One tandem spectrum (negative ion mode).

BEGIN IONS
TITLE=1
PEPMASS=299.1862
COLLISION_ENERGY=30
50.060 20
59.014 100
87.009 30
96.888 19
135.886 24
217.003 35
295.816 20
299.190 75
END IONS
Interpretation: Best ion formula, uncertain: C16H27O5-. This scan alone may not settle the call. Estimated probability 0.83. The spectrum may be mixed. RT 237 s.

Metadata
Instrument: Thermo Orbitrap ID-X Tribrid
Sample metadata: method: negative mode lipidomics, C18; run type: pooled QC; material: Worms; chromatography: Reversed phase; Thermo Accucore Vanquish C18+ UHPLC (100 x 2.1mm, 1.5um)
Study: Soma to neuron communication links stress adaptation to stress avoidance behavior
